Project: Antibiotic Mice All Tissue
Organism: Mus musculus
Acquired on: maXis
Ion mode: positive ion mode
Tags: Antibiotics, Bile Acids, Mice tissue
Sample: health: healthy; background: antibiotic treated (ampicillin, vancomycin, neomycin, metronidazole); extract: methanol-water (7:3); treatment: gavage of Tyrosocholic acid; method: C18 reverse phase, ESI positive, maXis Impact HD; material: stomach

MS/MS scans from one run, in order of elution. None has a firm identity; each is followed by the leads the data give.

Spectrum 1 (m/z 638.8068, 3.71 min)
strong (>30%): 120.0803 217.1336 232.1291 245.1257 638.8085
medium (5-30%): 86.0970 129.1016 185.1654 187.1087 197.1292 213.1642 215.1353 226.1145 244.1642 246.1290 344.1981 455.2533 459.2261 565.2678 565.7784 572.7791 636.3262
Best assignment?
Fragments with one fitting formula: 120.0803 C8H10N+, 86.0970 C5H12N+. Formula: undetermined. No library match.

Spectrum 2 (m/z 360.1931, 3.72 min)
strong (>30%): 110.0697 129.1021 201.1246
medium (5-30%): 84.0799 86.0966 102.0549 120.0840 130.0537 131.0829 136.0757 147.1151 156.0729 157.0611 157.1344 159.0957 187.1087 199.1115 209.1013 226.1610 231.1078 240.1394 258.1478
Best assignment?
Fragments with one fitting formula: 136.0757 C8H10NO+, 102.0549 C4H8NO2+, 86.0966 C5H12N+, 84.0799 C5H10N+. Formula: undetermined. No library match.

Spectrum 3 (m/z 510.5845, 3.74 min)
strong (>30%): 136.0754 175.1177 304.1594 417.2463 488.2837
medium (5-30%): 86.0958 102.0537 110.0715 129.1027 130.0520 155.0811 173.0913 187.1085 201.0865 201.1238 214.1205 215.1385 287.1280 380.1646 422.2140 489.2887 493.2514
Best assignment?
Fragments with one fitting formula: 173.0913 C7H13N2O3+, 129.1027 C6H13N2O+, 102.0537 C4H8NO2+, 86.0958 C5H12N+. Formula: undetermined. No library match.

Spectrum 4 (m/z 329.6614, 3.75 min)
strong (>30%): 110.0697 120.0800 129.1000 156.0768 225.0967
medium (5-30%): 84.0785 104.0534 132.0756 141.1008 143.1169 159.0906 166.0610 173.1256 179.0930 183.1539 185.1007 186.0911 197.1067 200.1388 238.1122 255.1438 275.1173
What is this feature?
Fragments with one fitting formula: 120.0800 C8H10N+. Formula: undetermined. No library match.

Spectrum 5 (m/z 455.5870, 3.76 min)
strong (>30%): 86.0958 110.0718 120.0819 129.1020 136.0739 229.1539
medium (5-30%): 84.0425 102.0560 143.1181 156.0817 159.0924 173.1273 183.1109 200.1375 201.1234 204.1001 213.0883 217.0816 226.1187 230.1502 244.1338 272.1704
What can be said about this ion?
Fragments with one fitting formula: 143.1181 C7H15N2O+, 86.0958 C5H12N+. Formula: undetermined. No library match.

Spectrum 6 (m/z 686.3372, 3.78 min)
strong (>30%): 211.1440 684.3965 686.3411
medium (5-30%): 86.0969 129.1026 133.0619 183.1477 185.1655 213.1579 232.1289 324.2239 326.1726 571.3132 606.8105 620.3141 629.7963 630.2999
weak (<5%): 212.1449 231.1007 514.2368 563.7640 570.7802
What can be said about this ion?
Fragments with one fitting formula: 129.1026 C6H13N2O+, 86.0969 C5H12N+. Formula: undetermined. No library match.

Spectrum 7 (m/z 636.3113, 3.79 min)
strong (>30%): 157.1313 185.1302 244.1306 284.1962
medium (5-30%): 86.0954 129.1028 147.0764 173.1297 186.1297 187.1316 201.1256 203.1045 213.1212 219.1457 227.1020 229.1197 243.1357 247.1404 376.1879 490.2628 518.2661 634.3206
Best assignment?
Fragments with one fitting formula: 129.1028 C6H13N2O+, 86.0954 C5H12N+. Formula: undetermined. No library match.

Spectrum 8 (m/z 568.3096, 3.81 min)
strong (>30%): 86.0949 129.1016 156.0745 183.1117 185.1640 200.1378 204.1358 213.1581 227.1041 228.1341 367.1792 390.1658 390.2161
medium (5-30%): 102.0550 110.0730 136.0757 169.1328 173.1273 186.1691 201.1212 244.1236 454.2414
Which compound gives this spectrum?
Fragments with one fitting formula: 136.0757 C8H10NO+, 102.0550 C4H8NO2+. Formula: undetermined. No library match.

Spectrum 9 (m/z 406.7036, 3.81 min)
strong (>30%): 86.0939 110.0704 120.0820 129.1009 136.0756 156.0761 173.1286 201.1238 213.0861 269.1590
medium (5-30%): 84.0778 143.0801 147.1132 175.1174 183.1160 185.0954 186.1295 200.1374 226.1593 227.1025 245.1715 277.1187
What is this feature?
Fragments with one fitting formula: 156.0761 C6H10N3O2+, 110.0704 C5H8N3+. Formula: undetermined. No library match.

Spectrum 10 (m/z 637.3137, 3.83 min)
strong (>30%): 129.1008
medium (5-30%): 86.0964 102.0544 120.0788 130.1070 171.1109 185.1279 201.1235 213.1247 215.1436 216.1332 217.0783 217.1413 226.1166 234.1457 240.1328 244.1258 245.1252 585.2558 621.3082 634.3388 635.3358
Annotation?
Fragments with one fitting formula: 102.0544 C4H8NO2+, 86.0964 C5H12N+. Formula: undetermined. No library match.

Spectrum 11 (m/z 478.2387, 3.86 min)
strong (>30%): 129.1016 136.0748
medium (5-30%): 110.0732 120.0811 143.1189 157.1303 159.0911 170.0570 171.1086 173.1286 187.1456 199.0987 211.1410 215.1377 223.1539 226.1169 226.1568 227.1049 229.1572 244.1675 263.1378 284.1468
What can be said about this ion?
Fragments with one fitting formula: 159.0911 C10H11N2+, 120.0811 C8H10N+. Formula: undetermined. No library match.

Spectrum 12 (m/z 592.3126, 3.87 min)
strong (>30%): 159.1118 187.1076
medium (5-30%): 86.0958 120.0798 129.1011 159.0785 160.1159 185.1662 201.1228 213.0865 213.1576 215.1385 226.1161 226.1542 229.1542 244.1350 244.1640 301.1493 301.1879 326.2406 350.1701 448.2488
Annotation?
Fragments with one fitting formula: 120.0798 C8H10N+, 86.0958 C5H12N+. Formula: undetermined. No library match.

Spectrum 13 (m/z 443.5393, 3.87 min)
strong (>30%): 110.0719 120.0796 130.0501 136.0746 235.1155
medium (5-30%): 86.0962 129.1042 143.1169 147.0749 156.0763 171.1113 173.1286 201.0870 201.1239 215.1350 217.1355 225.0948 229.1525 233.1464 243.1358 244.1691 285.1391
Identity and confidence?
Fragments with one fitting formula: 130.0501 C5H8NO3+, 86.0962 C5H12N+. Formula: undetermined. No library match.

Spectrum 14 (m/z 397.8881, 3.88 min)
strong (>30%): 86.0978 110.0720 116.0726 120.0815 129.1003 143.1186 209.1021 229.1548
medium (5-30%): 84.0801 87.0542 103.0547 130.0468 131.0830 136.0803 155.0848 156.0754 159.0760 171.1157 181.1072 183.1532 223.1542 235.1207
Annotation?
Fragments with one fitting formula: 159.0760 C6H11N2O3+, 155.0848 C12H11+, 143.1186 C7H15N2O+, 120.0815 C8H10N+, 103.0547 C8H7+, 87.0542 C3H7N2O+, 84.0801 C5H10N+. Formula: undetermined. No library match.

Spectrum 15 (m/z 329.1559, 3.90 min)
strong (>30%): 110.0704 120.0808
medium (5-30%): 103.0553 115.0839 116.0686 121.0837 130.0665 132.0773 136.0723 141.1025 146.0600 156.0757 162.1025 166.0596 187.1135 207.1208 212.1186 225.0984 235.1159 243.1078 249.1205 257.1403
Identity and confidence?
Fragments with one fitting formula: 156.0757 C6H10N3O2+, 120.0808 C8H10N+, 110.0704 C5H8N3+. Formula: undetermined. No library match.

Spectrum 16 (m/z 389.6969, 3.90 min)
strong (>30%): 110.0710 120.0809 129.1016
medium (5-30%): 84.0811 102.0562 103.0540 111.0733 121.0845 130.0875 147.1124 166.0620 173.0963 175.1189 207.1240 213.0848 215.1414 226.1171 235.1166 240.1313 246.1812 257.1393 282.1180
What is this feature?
Fragments with one fitting formula: 147.1124 C6H15N2O2+, 120.0809 C8H10N+, 103.0540 C8H7+, 84.0811 C5H10N+. Formula: undetermined. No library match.

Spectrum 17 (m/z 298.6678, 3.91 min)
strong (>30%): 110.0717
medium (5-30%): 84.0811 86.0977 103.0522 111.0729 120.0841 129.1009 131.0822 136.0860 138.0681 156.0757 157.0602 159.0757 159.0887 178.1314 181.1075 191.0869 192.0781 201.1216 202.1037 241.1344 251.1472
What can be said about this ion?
Fragments with one fitting formula: 84.0811 C5H10N+. Formula: undetermined. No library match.

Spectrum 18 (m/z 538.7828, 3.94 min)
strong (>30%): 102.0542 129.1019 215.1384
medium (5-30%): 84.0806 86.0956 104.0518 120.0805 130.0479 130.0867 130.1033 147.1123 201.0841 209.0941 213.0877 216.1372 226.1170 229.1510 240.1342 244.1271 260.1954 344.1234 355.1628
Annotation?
Fragments with one fitting formula: 147.1123 C6H15N2O2+, 130.0867 C6H12NO2+, 120.0805 C8H10N+, 102.0542 C4H8NO2+, 86.0956 C5H12N+, 84.0806 C5H10N+. Formula: undetermined. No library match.

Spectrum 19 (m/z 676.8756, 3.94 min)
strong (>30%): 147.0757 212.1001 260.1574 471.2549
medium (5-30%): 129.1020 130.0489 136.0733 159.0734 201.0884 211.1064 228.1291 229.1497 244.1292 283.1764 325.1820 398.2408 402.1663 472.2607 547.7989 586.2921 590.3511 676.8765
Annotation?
Fragments with one fitting formula: 147.0757 C5H11N2O3+, 130.0489 C5H8NO3+. Formula: undetermined. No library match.

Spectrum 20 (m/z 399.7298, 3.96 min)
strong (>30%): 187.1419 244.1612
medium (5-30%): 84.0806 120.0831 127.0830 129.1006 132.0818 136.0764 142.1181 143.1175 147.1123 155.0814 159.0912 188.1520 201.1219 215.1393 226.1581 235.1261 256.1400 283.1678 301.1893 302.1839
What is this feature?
Fragments with one fitting formula: 159.0912 C10H11N2+, 147.1123 C6H15N2O2+, 136.0764 C8H10NO+, 84.0806 C5H10N+. Formula: undetermined. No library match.

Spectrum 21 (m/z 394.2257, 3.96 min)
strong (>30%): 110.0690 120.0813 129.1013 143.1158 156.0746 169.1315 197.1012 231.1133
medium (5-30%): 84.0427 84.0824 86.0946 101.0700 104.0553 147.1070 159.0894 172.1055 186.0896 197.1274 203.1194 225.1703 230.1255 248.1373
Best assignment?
Fragments with one fitting formula: 120.0813 C8H10N+, 101.0700 C4H9N2O+. Formula: undetermined. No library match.

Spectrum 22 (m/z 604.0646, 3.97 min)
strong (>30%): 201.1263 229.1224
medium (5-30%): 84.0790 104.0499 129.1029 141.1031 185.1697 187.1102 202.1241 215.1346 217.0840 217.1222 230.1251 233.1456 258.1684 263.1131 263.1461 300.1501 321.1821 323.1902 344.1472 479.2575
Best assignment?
Fragments with one fitting formula: 129.1029 C6H13N2O+, 104.0499 C7H6N+. Formula: undetermined. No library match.
